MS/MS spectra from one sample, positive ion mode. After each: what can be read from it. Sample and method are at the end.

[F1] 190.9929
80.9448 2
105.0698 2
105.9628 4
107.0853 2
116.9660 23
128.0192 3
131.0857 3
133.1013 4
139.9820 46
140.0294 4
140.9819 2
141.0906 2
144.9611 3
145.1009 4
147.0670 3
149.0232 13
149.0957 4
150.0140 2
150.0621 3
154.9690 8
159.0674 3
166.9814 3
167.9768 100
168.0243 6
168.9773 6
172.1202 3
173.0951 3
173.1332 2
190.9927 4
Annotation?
Reads as inorganic or metal-containing ion. It comes off at 130 s.

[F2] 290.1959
95.0492 4
123.0440 48 C7H7O2+
139.0388 100 C7H7O3+
147.0438 16 C9H7O2+
151.0389 4
161.0595 5
165.0544 19
169.0497 3
176.0335 3
201.1120 5 C10H17O4+ (loss of C4H11NO)
207.0653 10
209.1176 3
226.9223 8
227.1270 6 C12H19O4+ (loss of C2H9NO)
237.1115 3
249.0235 5
249.0737 4
267.0337 9
267.8835 4
290.1949 6 C14H28NO5+ (precursor)
Identity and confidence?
Tentative composition C14H28NO5+. This scan alone may not settle the call. It comes off at 130 s.

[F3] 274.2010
58.0653 20
81.0698 6 C6H9+
84.9599 4
95.0491 36 C6H7O+
95.0856 11 C7H11+
97.0649 13 C6H9O+
99.0439 33 C5H7O2+
107.0856 4 C8H11+
109.0648 19 C7H9O+
113.0595 5 C6H9O2+
133.1008 4 C10H13+
135.0806 11 C9H11O+
139.0390 11 C7H7O3+
141.0906 5 C8H13O2+
151.1117 17
153.0908 100
169.1225 19 C10H17O2+
193.0520 6
193.1224 14 C12H17O2+ (loss of C2H11NO2)
210.9511 20
211.1327 92 C12H19O3+ (loss of C2H9NO)
212.1353 5
215.0694 4
228.9611 13
229.1423 18 C12H21O4+ (loss of C2H7N)
231.0804 6
233.0249 6
233.0777 13
239.0906 4
239.1281 11
247.0959 5
249.0916 4
251.0344 20
257.0592 15
257.0979 10
274.2007 41 C14H28NO4+ (precursor)
Which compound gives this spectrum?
Tentative composition C14H28NO4+. It comes off at 130 s.

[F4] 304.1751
69.0336 4
113.0596 100 C6H9O2+
114.0629 4
137.0596 7 C8H9O2+
Best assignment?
[M+NH4]+ of C14H22O6, probably C=C(C)C(=O)OCCOCCOCCOC(=O)C(=C)C. It comes off at 131 s.
Ranked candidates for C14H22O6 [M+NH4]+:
- C=C(C)C(=O)OCCOCCOCCOC(=O)C(=C)C: 75%
- not listed: 25%

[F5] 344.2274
87.0438 4 C4H7O2+
89.0596 100 C4H9O2+
90.0630 2
105.0334 39 C7H5O+
106.0366 5
123.0436 7 C7H7O2+
133.0858 68 C6H13O3+
134.0892 4
163.0751 56 C10H11O2+
164.0787 10
165.0545 5 C9H9O3+
177.1120 19 C8H17O4+
181.0493 4
182.0526 4
191.0701 10
193.0496 6
239.1486 4
283.1753 5 C12H27O7+ (loss of C2H7NO)
313.1070 12
325.1609 2
327.2010 56 C14H31O8+ (loss of NH3)
328.2046 5
Annotation?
[M+NH4]+ of C14H30O8, probably heptaethylene glycol, OCCOCCOCCOCCOCCOCCOCCO. It comes off at 131 s.
Ranked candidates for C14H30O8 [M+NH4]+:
- heptaethylene glycol, OCCOCCOCCOCCOCCOCCOCCO: 86%
- not listed: 14%

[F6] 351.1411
69.0338 1 C4H5O+
85.0284 1 C4H5O2+
90.9767 1
95.0855 1 C7H11+
101.0597 1 C5H9O2+
107.0852 1 C8H11+
121.0647 1 C8H9O+
125.0594 1 C7H9O2+
149.0963 1 C10H13O+
153.0545 3 C8H9O3+
165.0916 1 C10H13O2+
167.0699 1 C9H11O3+
185.0809 5 C9H13O4+
203.0539 1 C8H11O6+
243.0533 1
286.9330 1
293.1351 4 C14H22NaO5+ (loss of C2H2O2)
295.9978 1
309.1296 1 C14H22NaO6+ (loss of C2H2O)
311.0201 1
311.0533 1
317.1568 1
322.9247 1
351.1411 100 C16H24NaO7+ (precursor)
Identity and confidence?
Tentative composition C16H24NaO7+. It comes off at 132 s.

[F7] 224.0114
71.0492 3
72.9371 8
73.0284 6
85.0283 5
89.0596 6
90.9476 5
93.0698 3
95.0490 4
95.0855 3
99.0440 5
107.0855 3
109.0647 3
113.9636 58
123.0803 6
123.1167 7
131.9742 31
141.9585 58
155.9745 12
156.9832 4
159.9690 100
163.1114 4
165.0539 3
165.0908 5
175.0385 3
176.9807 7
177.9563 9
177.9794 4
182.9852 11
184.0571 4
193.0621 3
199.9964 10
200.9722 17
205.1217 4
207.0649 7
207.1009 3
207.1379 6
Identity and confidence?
Likely iron adduct ion: FeC7H10N3O2+. It comes off at 132 s.

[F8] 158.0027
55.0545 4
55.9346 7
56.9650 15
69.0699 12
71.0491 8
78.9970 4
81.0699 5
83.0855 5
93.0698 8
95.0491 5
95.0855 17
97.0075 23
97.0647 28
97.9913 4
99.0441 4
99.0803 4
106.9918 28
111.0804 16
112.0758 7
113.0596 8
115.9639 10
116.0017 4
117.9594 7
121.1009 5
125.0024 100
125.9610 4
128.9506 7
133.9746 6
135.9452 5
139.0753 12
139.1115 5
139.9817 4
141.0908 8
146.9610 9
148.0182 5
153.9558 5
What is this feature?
Formula: undetermined. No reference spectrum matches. It comes off at 132 s.

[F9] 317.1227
61.0286 2
62.0602 6
69.0335 3
81.0334 6 C5H5O+
81.0698 5 C6H9+
84.0808 3
87.0440 2
91.0388 2
97.0285 2
102.0913 100
103.0946 7
115.0390 6 C5H7O3+
123.1167 22 C9H15+
124.1201 3
128.1067 3
149.0595 11 C9H9O2+
150.0629 11
167.0702 6 C9H11O3+
170.0571 4
178.0621 4
181.0858 3
182.0573 7
185.0807 9 C9H13O4+
194.0573 28 C10H10O4+•
195.0631 3
197.0807 24 C10H13O4+
209.0807 26 C11H13O4+
219.1016 3
221.0811 4
227.0911 6 C11H15O5+ (loss of C3H6O3)
235.0962 5 C13H15O4+ (loss of CH6O4)
251.0911 6 C13H15O5+ (loss of CH6O3)
263.0912 15 C14H15O5+ (loss of 3 H2O)
265.1442 2
281.1019 10 C14H17O6+ (loss of 2 H2O)
317.1203 12 C14H21O8+ (precursor)
What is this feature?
Likely formula C14H20O8 ([M+H]+, ion C14H21O8+). It comes off at 132 s.

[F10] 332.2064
105.0333 6 C7H5O+
113.0596 4
123.0443 6 C7H7O2+
137.0597 18 C8H9O2+
147.0441 2
149.0595 100 C9H9O2+
150.0632 6
163.0388 4
167.0702 18 C9H11O3+
181.0498 3
181.0859 3
261.1315 3
288.0999 3
301.1074 3
308.8997 4
Best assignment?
Likely formula C16H26O6 ([M+NH4]+, ion C16H30NO6+). This scan alone may not settle the call. It comes off at 134 s.

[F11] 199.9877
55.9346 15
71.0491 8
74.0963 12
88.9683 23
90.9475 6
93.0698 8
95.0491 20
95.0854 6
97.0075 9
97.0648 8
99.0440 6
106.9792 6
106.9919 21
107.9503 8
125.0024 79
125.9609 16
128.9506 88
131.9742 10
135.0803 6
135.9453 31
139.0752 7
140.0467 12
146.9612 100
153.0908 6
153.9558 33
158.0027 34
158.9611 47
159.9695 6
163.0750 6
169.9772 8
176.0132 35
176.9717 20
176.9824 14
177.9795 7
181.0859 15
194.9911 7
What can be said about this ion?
Likely iron adduct ion: FeC5H8N2O3+. It comes off at 134 s.

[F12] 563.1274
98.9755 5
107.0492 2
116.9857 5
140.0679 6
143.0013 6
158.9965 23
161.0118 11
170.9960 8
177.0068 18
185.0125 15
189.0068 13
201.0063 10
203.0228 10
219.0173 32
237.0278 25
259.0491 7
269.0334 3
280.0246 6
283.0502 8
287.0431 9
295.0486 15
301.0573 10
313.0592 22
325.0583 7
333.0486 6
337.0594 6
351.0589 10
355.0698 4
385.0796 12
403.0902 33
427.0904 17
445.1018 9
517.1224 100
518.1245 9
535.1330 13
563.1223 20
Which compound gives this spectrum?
Neutral losses: CO to 535.1330, CH2O2 to 517.1224. Formula: undetermined. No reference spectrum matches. It comes off at 135 s.

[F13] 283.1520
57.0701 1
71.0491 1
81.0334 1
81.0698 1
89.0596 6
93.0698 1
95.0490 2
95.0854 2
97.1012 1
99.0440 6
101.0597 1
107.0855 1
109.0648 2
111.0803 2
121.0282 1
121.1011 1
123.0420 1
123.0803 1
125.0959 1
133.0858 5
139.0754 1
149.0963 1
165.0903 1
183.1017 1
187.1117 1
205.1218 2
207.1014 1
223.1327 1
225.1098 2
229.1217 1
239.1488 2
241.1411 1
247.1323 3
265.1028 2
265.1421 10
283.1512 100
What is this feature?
Neutral losses: H2O to 265.1421. By mass alone: 133.0858 C6H13O3+, 125.0959 C8H13O+, 123.0803 C8H11O+, 121.1011 C9H13+, 111.0803 C7H11O+, 109.0648 C7H9O+, 107.0855 C8H11+, 101.0597 C5H9O2+, 99.0440 C5H7O2+, 97.1012 C7H13+, 95.0854 C7H11+, 95.0490 C6H7O+, 93.0698 C7H9+, 89.0596 C4H9O2+, 81.0698 C6H9+, 81.0334 C5H5O+, 71.0491 C4H7O+, 57.0701 C4H9+. Often a marker: 133.0858 (polyethylene glycol unit), 89.0596 (polyethylene glycol unit); isomers are possible. Formula: undetermined. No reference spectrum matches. It comes off at 136 s.

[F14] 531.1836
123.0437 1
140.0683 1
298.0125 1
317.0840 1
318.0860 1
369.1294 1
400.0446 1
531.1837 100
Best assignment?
Tentative composition C25H32NaO11+. This scan alone may not settle the call. It comes off at 138 s.

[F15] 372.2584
73.0286 7 C3H5O2+
87.0442 6 C4H7O2+
89.0596 96 C4H9O2+
99.0439 3
103.0389 22 C4H7O3+
107.0705 2
109.0646 2
123.0445 2
125.0594 2
131.0703 2
133.0858 86 C6H13O3+
147.0652 3
153.0546 3
177.1119 27 C8H17O4+
185.0805 12 C9H13O4+
197.0810 2
221.1388 3
239.1485 6 C10H23O6+
283.1742 6 C12H27O7+ (loss of C4H11NO)
327.2011 100 C14H31O8+ (loss of C2H7N)
328.2059 11
355.1716 3
372.2598 18 C16H38NO8+ (precursor)
Identity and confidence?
Likely formula C16H34O8 ([M+NH4]+, ion C16H38NO8+). It comes off at 138 s.
Ranked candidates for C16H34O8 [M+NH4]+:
- CCOCCOCCOCCOCCOCCOCCOCCO: 30%
- CCC(O)COCCOCCOCCOCCOCCOCCO: 5%
- not listed: 65%

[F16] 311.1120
73.0284 4 C3H5O2+
89.0597 4
95.0489 2
97.0284 2
99.0440 18 C5H7O2+
103.0389 7 C4H7O3+
117.0545 2
183.0806 3
191.0704 3
192.0782 4
197.0806 14 C10H13O4+
199.0750 4
206.0570 6
209.0795 3
211.0752 100 C14H11O2+
212.0786 9
220.0723 3
221.0805 25 C12H13O4+ (loss of C3H6O3)
223.0954 5 C12H15O4+ (loss of C3H4O3)
225.0911 10
235.0755 2
236.0671 9
237.0908 3
247.0934 2
249.0950 3
251.0904 7 C13H15O5+ (loss of C2H4O2)
251.1089 4
253.0855 24
257.0958 3
265.1238 2
269.1167 6
275.1100 8
293.1145 5
Annotation?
Tentative composition C15H19O7+. It comes off at 138 s.

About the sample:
Source given for the study: built environment
Mass spectrometer: Q Exactive
Preparation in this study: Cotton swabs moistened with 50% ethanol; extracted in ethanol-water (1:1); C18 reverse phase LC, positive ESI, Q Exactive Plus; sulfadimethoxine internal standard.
This injection: material: linoleum surface swab; method: C18 positive ESI Q Exactive Plus; setting: office building; surface location: floor_addIfOfficeOrLab; extract: 50% ethanol
Study: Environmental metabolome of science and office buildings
